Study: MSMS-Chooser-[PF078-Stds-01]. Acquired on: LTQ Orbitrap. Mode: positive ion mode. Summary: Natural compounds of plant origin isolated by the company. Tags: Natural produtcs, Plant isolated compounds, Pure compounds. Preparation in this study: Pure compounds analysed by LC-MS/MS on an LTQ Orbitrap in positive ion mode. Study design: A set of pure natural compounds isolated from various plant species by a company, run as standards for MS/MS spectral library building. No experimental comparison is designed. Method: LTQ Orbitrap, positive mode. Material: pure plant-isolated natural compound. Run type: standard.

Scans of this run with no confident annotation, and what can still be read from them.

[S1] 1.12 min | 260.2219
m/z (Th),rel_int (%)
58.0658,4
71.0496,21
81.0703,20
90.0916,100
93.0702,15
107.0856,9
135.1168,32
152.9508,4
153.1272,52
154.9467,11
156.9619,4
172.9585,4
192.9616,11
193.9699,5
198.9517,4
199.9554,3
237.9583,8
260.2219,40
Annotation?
C14H30NO3+; most likely C14H29NO3 as [M+H]+. No structure assigned.
Assigned peaks: 58.0658 = C3H8N+; 71.0496 = C4H7O+; 81.0703 = C6H9+; 90.0916 = C4H12NO+; 93.0702 = C7H9+; 107.0856 = C8H11+; 135.1168 = C10H15+; 260.2219 = precursor

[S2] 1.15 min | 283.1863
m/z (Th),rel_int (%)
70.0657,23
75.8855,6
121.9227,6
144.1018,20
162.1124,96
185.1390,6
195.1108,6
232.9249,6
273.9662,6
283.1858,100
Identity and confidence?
Likely Bis-tris propane, OCC(CO)(CO)NCCCNC(CO)(CO)CO (C11H26N2O6, [M+H]+).
Assigned peaks: 70.0657 = C4H8N+; 144.1018 = C7H14NO2+; 162.1124 = C7H16NO3+; 283.1858 = precursor
Chance of each structure for C11H26N2O6 [M+H]+: Bis-tris propane, OCC(CO)(CO)NCCCNC(CO)(CO)CO (0.71); other (0.29)

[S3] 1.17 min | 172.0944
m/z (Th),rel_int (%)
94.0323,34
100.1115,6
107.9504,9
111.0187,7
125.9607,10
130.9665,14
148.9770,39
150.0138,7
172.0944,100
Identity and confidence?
Low-mass fragments fit 100.1115 C6H14N+.

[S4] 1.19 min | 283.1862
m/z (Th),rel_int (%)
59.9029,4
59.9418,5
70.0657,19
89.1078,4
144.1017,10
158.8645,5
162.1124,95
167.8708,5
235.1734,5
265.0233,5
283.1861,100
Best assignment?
Likely Bis-tris propane, OCC(CO)(CO)NCCCNC(CO)(CO)CO (C11H26N2O6, [M+H]+). Class: Organonitrogen compounds.
Assigned peaks: 70.0657 = C4H8N+; 89.1078 = C4H13N2+; 144.1017 = C7H14NO2+; 162.1124 = C7H16NO3+; 283.1861 = precursor
Chance of each structure for C11H26N2O6 [M+H]+: Bis-tris propane, OCC(CO)(CO)NCCCNC(CO)(CO)CO (0.71); other (0.29)

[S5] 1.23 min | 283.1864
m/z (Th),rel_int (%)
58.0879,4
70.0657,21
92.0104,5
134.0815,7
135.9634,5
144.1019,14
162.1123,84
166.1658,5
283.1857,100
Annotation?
Likely Bis-tris propane, OCC(CO)(CO)NCCCNC(CO)(CO)CO (C11H26N2O6, [M+H]+). Class: Organonitrogen compounds.
Assigned peaks: 70.0657 = C4H8N+; 134.0815 = C5H12NO3+; 144.1019 = C7H14NO2+; 162.1123 = C7H16NO3+; 283.1857 = precursor
Chance of each structure for C11H26N2O6 [M+H]+: Bis-tris propane, OCC(CO)(CO)NCCCNC(CO)(CO)CO (0.72); other (0.28)

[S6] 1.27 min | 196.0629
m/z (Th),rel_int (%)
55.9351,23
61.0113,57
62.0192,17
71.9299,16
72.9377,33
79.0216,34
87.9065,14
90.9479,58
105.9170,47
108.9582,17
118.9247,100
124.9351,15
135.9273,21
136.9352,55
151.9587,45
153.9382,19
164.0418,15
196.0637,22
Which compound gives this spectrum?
Tentative composition C6H14NO4S+. The call may need more than this one scan. Much of the strong signal is not assigned to this ion.

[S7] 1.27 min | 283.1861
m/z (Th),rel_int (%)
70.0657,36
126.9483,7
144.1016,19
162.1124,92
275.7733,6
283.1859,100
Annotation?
Likely Bis-tris propane, OCC(CO)(CO)NCCCNC(CO)(CO)CO (C11H26N2O6, [M+H]+). Class: Organonitrogen compounds.
Assigned peaks: 70.0657 = C4H8N+; 144.1016 = C7H14NO2+; 162.1124 = C7H16NO3+; 283.1859 = precursor
Chance of each structure for C11H26N2O6 [M+H]+: Bis-tris propane, OCC(CO)(CO)NCCCNC(CO)(CO)CO (0.73); other (0.27)

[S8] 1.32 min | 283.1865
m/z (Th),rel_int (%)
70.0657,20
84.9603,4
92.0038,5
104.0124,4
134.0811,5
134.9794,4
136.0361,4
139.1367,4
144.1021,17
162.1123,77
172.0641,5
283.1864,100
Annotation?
Likely Bis-tris propane, OCC(CO)(CO)NCCCNC(CO)(CO)CO (C11H26N2O6, [M+H]+). Class: Organonitrogen compounds.
Assigned peaks: 70.0657 = C4H8N+; 134.0811 = C5H12NO3+; 144.1021 = C7H14NO2+; 162.1123 = C7H16NO3+; 283.1864 = precursor
Chance of each structure for C11H26N2O6 [M+H]+: Bis-tris propane, OCC(CO)(CO)NCCCNC(CO)(CO)CO (0.71); other (0.29)

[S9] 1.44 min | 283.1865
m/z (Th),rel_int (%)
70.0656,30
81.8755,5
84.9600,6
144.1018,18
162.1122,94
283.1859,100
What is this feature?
Likely Bis-tris propane, OCC(CO)(CO)NCCCNC(CO)(CO)CO (C11H26N2O6, [M+H]+). Class: Organonitrogen compounds.
Assigned peaks: 70.0656 = C4H8N+; 144.1018 = C7H14NO2+; 162.1122 = C7H16NO3+; 283.1859 = precursor
Chance of each structure for C11H26N2O6 [M+H]+: Bis-tris propane, OCC(CO)(CO)NCCCNC(CO)(CO)CO (0.73); other (0.27)

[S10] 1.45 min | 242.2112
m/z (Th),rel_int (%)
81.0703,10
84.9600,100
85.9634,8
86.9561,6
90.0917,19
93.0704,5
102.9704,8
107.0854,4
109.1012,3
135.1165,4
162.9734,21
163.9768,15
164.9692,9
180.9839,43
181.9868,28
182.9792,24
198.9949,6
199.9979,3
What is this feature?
Low-mass fragments fit 90.0917 C4H12NO+, 81.0703 C6H9+.

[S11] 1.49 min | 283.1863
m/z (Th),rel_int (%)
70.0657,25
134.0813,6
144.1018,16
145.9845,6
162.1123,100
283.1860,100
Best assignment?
Likely Bis-tris propane, OCC(CO)(CO)NCCCNC(CO)(CO)CO (C11H26N2O6, [M+H]+).
Assigned peaks: 70.0657 = C4H8N+; 134.0813 = C5H12NO3+; 144.1018 = C7H14NO2+; 162.1123 = C7H16NO3+; 283.1860 = precursor
Chance of each structure for C11H26N2O6 [M+H]+: Bis-tris propane, OCC(CO)(CO)NCCCNC(CO)(CO)CO (0.73); other (0.27)

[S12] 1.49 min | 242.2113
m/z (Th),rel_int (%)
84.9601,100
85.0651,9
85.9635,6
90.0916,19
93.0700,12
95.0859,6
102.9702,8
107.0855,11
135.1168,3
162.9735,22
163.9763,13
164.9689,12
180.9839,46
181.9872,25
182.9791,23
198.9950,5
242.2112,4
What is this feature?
Low-mass fragments fit 95.0859 C7H11+, 90.0916 C4H12NO+, 85.0651 C5H9O+.

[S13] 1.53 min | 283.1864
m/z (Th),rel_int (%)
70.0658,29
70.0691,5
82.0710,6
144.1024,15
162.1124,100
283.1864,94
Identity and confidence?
Likely Bis-tris propane, OCC(CO)(CO)NCCCNC(CO)(CO)CO (C11H26N2O6, [M+H]+). Class: Organonitrogen compounds.
Assigned peaks: 70.0658 = C4H8N+; 144.1024 = C7H14NO2+; 162.1124 = C7H16NO3+; 283.1864 = precursor
Chance of each structure for C11H26N2O6 [M+H]+: Bis-tris propane, OCC(CO)(CO)NCCCNC(CO)(CO)CO (0.73); other (0.27)

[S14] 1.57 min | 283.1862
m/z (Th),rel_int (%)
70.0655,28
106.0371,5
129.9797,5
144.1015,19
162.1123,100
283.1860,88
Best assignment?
Likely Bis-tris propane, OCC(CO)(CO)NCCCNC(CO)(CO)CO (C11H26N2O6, [M+H]+).
Assigned peaks: 70.0655 = C4H8N+; 144.1015 = C7H14NO2+; 162.1123 = C7H16NO3+; 283.1860 = precursor
Chance of each structure for C11H26N2O6 [M+H]+: Bis-tris propane, OCC(CO)(CO)NCCCNC(CO)(CO)CO (0.73); other (0.27)

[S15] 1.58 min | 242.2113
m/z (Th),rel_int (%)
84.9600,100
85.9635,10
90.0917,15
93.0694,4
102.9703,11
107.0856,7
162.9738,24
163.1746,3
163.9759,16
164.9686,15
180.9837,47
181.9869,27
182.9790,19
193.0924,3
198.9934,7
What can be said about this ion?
Tentative composition C14H28NO2+. Another ion of the same compound would help confirm this. Much of the strong signal is not assigned to this ion.

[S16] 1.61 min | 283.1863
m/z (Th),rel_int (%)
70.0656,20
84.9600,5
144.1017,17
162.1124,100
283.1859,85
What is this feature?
Likely Bis-tris propane, OCC(CO)(CO)NCCCNC(CO)(CO)CO (C11H26N2O6, [M+H]+). Class: Organonitrogen compounds.
Assigned peaks: 70.0656 = C4H8N+; 144.1017 = C7H14NO2+; 162.1124 = C7H16NO3+; 283.1859 = precursor
Chance of each structure for C11H26N2O6 [M+H]+: Bis-tris propane, OCC(CO)(CO)NCCCNC(CO)(CO)CO (0.73); other (0.27)

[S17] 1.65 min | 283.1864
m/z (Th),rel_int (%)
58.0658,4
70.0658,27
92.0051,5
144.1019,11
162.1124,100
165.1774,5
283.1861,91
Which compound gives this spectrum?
Likely Bis-tris propane, OCC(CO)(CO)NCCCNC(CO)(CO)CO (C11H26N2O6, [M+H]+). Class: Organonitrogen compounds.
Assigned peaks: 58.0658 = C3H8N+; 70.0658 = C4H8N+; 144.1019 = C7H14NO2+; 162.1124 = C7H16NO3+; 283.1861 = precursor
Chance of each structure for C11H26N2O6 [M+H]+: Bis-tris propane, OCC(CO)(CO)NCCCNC(CO)(CO)CO (0.73); other (0.27)

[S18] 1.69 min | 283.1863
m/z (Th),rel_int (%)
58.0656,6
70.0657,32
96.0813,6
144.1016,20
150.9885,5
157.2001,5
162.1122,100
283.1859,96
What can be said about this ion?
Likely Bis-tris propane, OCC(CO)(CO)NCCCNC(CO)(CO)CO (C11H26N2O6, [M+H]+). Class: Organonitrogen compounds.
Assigned peaks: 58.0656 = C3H8N+; 70.0657 = C4H8N+; 96.0813 = C6H10N+; 144.1016 = C7H14NO2+; 162.1122 = C7H16NO3+; 283.1859 = precursor
Chance of each structure for C11H26N2O6 [M+H]+: Bis-tris propane, OCC(CO)(CO)NCCCNC(CO)(CO)CO (0.72); other (0.28)

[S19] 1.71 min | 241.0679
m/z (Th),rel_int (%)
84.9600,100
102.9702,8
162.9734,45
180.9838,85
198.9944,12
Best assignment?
Likely inorganic or metal-containing ion.

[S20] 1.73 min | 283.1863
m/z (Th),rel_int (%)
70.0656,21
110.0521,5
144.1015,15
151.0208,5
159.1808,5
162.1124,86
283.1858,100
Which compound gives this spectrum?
Likely Bis-tris propane, OCC(CO)(CO)NCCCNC(CO)(CO)CO (C11H26N2O6, [M+H]+). Class: Organonitrogen compounds.
Assigned peaks: 70.0656 = C4H8N+; 144.1015 = C7H14NO2+; 162.1124 = C7H16NO3+; 283.1858 = precursor
Chance of each structure for C11H26N2O6 [M+H]+: Bis-tris propane, OCC(CO)(CO)NCCCNC(CO)(CO)CO (0.72); other (0.28)

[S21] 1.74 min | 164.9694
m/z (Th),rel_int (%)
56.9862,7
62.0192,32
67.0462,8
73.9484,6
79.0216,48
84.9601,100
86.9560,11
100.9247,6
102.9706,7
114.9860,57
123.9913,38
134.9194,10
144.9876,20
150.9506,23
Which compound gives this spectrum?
Likely inorganic or metal-containing ion. This scan alone may not settle the call.

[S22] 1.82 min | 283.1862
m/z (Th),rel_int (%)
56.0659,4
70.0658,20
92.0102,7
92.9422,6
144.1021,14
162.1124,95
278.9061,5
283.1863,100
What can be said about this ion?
Likely Bis-tris propane, OCC(CO)(CO)NCCCNC(CO)(CO)CO (C11H26N2O6, [M+H]+). Class: Organonitrogen compounds.
Assigned peaks: 70.0658 = C4H8N+; 144.1021 = C7H14NO2+; 162.1124 = C7H16NO3+; 283.1863 = precursor
Chance of each structure for C11H26N2O6 [M+H]+: Bis-tris propane, OCC(CO)(CO)NCCCNC(CO)(CO)CO (0.72); other (0.28)

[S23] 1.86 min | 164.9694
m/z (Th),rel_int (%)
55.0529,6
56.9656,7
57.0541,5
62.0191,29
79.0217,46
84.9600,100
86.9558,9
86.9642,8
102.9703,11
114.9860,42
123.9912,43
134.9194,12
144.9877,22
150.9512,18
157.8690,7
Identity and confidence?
Likely inorganic or metal-containing ion. This scan alone may not settle the call.

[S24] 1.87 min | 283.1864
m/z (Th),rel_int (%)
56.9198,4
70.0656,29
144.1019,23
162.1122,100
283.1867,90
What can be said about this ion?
Likely Bis-tris propane, OCC(CO)(CO)NCCCNC(CO)(CO)CO (C11H26N2O6, [M+H]+).
Assigned peaks: 70.0656 = C4H8N+; 144.1019 = C7H14NO2+; 162.1122 = C7H16NO3+; 283.1867 = precursor
Chance of each structure for C11H26N2O6 [M+H]+: Bis-tris propane, OCC(CO)(CO)NCCCNC(CO)(CO)CO (0.73); other (0.27)

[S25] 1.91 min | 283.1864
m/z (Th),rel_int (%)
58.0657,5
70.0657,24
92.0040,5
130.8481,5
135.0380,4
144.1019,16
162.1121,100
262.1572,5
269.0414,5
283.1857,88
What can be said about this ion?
Likely Bis-tris propane, OCC(CO)(CO)NCCCNC(CO)(CO)CO (C11H26N2O6, [M+H]+).
Assigned peaks: 58.0657 = C3H8N+; 70.0657 = C4H8N+; 144.1019 = C7H14NO2+; 162.1121 = C7H16NO3+; 283.1857 = precursor
Chance of each structure for C11H26N2O6 [M+H]+: Bis-tris propane, OCC(CO)(CO)NCCCNC(CO)(CO)CO (0.72); other (0.28)
